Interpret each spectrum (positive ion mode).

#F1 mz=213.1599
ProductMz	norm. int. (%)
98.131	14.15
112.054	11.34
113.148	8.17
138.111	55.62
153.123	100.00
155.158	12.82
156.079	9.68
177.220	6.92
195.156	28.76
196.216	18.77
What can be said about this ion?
The ion is C11H21N2O2+. A better scan would help confirm this. Some main peaks are unassigned, so the spectrum may be mixed. It comes off at 40.7 min.

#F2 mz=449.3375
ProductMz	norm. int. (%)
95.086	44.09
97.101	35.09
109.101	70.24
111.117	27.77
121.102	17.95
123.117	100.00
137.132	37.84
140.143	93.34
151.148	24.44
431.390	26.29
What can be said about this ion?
Ranked ion formulas (unconfirmed): C26H45N2O4+ (88% of fragment height). If right, neutral C26H44N2O4, [M+H]+. Under C26H45N2O4+: main product ions: 140.143 C9H18N+, 123.117 C9H15+, 109.101 C8H13+, 95.086 C7H11+. It comes off at 38.3 min.

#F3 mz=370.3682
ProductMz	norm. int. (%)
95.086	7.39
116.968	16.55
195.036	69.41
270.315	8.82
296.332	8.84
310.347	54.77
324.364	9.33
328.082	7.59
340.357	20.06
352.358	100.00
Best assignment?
Precursor loses H2O to 352.358, CH2O to 340.357, C2H4O2 to 310.347. Ion formula probably C23H48NO2+. A better scan would help confirm this. (p = 0.83). It comes off at 38.7 min.

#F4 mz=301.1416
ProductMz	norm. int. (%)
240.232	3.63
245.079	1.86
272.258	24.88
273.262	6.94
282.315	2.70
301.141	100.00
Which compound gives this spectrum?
Ion formula probably C16H22NaO4+. It comes off at 38.1 min.

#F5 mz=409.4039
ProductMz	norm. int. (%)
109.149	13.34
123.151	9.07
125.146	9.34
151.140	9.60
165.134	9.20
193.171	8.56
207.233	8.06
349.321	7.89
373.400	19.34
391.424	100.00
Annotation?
The ion is C27H53O2+. A better scan would help confirm this. Some main peaks are unassigned, so the spectrum may be mixed. It comes off at 37.3 min.

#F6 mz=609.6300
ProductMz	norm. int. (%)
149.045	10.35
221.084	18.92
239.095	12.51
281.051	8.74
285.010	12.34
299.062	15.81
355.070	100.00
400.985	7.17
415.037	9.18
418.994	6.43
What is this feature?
Likely siloxane background ion. (p = 0.95). It comes off at 37.0 min.

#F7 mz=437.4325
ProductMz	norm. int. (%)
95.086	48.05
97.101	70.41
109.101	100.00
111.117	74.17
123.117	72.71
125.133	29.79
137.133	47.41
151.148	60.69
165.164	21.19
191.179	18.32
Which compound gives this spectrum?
Peaks explained: 123.117 C9H15+, 111.117 C8H15+, 109.101 C8H13+. C29H57O2+; most likely C29H56O2 as [M+H]+. No structure assigned. (p = 0.86). It comes off at 39.8 min.

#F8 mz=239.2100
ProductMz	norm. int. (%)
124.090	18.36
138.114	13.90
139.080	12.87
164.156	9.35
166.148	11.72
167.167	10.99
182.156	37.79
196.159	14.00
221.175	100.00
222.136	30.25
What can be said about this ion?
The ion is C14H27N2O+. A better scan would help confirm this. Some main peaks are unassigned, so the spectrum may be mixed. It comes off at 41.0 min.

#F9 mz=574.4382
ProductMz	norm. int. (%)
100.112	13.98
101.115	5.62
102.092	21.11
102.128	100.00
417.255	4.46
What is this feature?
Fragments with one fitting formula: 102.128 C6H16N+, 100.112 C6H14N+. It comes off at 39.2 min.

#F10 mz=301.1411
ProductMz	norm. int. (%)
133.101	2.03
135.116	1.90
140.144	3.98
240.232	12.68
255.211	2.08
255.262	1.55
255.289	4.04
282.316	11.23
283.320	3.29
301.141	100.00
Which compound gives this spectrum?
Ion formula probably C16H22NaO4+. This spectrum alone may not be enough to confirm it. It comes off at 40.4 min.

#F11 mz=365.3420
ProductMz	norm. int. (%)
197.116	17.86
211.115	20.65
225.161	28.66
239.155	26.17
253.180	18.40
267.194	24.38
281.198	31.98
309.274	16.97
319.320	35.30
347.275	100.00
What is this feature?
The ion is C24H45O2+. A better scan would help confirm this. Some main peaks are unassigned, so the spectrum may be mixed. It comes off at 38.6 min.

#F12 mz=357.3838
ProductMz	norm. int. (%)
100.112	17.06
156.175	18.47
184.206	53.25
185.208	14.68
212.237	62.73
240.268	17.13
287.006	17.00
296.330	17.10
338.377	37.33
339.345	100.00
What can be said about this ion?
Fragments with one fitting formula: 156.175 C10H22N+, 100.112 C6H14N+. It comes off at 41.1 min.

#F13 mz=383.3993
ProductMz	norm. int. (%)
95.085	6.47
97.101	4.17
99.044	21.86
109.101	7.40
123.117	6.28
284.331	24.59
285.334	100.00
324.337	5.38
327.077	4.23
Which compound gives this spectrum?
Fragments with one fitting formula: 123.117 C9H15+, 109.101 C8H13+, 95.085 C7H11+. It comes off at 40.0 min.

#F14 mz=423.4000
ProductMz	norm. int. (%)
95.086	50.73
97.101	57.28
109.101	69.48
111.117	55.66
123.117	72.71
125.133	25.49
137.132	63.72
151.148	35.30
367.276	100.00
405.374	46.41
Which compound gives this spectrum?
Fragments with one fitting formula: 151.148 C11H19+, 137.132 C10H17+, 125.133 C9H17+, 123.117 C9H15+, 111.117 C8H15+, 109.101 C8H13+, 97.101 C7H13+, 95.086 C7H11+. It comes off at 38.8 min.

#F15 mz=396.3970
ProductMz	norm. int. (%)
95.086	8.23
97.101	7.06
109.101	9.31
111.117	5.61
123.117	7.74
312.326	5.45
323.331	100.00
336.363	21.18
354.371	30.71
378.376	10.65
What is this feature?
Fragments with one fitting formula: 123.117 C9H15+, 111.117 C8H15+, 109.101 C8H13+, 97.101 C7H13+, 95.086 C7H11+. It comes off at 40.7 min.

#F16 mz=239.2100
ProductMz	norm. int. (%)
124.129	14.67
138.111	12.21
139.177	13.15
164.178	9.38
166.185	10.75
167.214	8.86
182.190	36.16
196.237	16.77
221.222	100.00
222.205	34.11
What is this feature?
The ion is C14H27N2O+. A better scan would help confirm this. Some main peaks are unassigned, so the spectrum may be mixed. It comes off at 39.9 min.

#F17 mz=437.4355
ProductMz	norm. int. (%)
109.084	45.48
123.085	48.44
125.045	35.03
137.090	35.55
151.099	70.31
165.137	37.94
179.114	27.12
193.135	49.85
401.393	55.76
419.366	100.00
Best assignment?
The ion is C29H57O2+. A better scan would help confirm this. Some main peaks are unassigned, so the spectrum may be mixed. It comes off at 40.9 min.

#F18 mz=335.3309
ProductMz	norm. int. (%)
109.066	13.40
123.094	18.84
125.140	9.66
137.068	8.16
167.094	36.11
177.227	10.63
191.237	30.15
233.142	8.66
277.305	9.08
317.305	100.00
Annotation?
The ion is C23H43O+. A better scan would help confirm this. Some main peaks are unassigned, so the spectrum may be mixed. It comes off at 38.2 min.

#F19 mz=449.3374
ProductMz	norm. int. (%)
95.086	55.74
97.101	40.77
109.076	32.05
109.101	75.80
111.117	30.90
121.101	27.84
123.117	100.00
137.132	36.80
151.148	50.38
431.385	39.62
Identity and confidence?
Ranked ion formulas (unconfirmed): C26H45N2O4+ (91% of fragment height). If right, neutral C26H44N2O4, [M+H]+. Under C26H45N2O4+: main product ions: 151.148 C11H19+, 123.117 C9H15+, 109.101 C8H13+, 95.086 C7H11+. It comes off at 40.5 min.

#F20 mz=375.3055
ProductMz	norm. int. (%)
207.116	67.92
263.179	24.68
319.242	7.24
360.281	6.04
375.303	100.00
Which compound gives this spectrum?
Precursor loses C4H8 to 319.242. Fragment formulas: 319.242 C24H31+, 263.179 C20H23+, 207.116 C16H15+. Ion formula probably C28H39+. (p = 0.75). It comes off at 37.8 min.

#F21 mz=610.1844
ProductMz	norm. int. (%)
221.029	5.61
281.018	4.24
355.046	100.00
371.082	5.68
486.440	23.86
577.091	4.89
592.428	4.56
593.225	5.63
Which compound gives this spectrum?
Likely siloxane background ion. A better scan would help confirm this. (p = 0.93). It comes off at 38.1 min.

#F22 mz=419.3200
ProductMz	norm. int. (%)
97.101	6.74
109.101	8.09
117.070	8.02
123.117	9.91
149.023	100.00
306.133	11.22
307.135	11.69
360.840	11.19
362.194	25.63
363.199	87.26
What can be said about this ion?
Fragments with one fitting formula: 123.117 C9H15+, 117.070 C9H9+, 97.101 C7H13+. It comes off at 39.5 min.

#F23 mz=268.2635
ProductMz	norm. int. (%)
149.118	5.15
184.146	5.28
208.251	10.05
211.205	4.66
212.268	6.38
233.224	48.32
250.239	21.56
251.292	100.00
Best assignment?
Ion formula probably C17H34NO+. Some main peaks are unassigned, so the spectrum may be mixed. It comes off at 40.2 min.

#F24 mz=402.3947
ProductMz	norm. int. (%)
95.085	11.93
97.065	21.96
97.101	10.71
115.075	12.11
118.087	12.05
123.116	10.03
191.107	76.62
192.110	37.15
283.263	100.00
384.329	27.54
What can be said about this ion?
Fragments with one fitting formula: 118.087 C5H12NO2+, 97.101 C7H13+. It comes off at 40.7 min.

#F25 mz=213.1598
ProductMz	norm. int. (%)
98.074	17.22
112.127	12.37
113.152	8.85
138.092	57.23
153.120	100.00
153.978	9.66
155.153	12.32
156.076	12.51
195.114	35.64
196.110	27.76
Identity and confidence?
The ion is C11H21N2O2+. A better scan would help confirm this. Some main peaks are unassigned, so the spectrum may be mixed. It comes off at 37.4 min.

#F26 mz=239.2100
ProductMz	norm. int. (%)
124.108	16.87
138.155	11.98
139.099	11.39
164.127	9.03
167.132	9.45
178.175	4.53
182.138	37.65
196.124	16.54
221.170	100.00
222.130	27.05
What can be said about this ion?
The ion is C14H27N2O+. A better scan would help confirm this. Some main peaks are unassigned, so the spectrum may be mixed. It comes off at 37.6 min.

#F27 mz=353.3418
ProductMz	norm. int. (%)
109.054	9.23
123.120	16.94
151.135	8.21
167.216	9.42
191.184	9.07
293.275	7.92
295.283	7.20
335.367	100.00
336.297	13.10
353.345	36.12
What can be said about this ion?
The ion is C23H45O2+. A better scan would help confirm this. It comes off at 37.7 min.

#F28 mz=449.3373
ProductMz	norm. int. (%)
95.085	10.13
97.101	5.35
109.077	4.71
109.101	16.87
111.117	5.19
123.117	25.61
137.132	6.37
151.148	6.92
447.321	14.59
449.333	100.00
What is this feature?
Ranked ion formulas (unconfirmed): C26H45N2O4+ (92% of fragment height). If right, neutral C26H44N2O4, [M+H]+. Under C26H45N2O4+: peaks explained: 123.117 C9H15+, 109.101 C8H13+. It comes off at 37.2 min.

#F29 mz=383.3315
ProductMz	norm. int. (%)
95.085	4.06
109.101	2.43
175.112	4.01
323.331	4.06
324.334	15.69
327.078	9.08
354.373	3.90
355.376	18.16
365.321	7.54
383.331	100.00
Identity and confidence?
Precursor loses H2O to 365.321. Fragments: 365.321 C27H41+, 95.085 C7H11+. Ion formula probably C27H43O+. It comes off at 36.8 min.

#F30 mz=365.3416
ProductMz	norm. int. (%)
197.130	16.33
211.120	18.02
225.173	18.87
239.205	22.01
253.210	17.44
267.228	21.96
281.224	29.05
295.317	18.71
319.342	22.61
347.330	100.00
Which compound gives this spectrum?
Precursor loses H2O to 347.330. Ion formula probably C24H45O2+. Some main peaks are unassigned, so the spectrum may be mixed. It comes off at 39.6 min.

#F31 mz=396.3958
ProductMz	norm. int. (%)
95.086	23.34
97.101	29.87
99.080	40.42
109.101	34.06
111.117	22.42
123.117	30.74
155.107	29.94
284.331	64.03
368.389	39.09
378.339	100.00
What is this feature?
Fragments with one fitting formula: 123.117 C9H15+, 111.117 C8H15+, 109.101 C8H13+, 97.101 C7H13+, 95.086 C7H11+. It comes off at 39.6 min.

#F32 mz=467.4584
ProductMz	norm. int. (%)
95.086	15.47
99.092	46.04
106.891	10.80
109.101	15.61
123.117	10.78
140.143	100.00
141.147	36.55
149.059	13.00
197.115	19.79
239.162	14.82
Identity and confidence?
Fragments with one fitting formula: 140.143 C9H18N+, 123.117 C9H15+, 109.101 C8H13+, 99.092 C5H11N2+, 95.086 C7H11+. It comes off at 39.0 min.

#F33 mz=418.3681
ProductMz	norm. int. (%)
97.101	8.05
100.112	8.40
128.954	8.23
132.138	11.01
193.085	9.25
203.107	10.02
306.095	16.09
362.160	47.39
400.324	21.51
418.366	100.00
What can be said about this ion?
Fragment formulas: 203.107 C13H15O2+, 132.138 C7H18NO+, 100.112 C6H14N+, 97.101 C7H13+. Ion formula probably C27H48NO2+. It comes off at 36.7 min.

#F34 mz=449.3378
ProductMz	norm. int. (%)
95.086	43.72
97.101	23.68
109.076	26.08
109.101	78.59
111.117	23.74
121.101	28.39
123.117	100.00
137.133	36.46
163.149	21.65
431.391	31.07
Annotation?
Ion formula probably C26H45N2O4+. A better scan would help confirm this. (p = 0.64). It comes off at 39.6 min.

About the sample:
Sample origin: Homo sapiens
Instrument: LTQ Orbitrap Velos
Time: 36 h
Method: lipidomics, positive mode, LTQ Orbitrap Velos, HSS T3 column
Material: primary human airway epithelial cells
Treatment: mock infection
Extract: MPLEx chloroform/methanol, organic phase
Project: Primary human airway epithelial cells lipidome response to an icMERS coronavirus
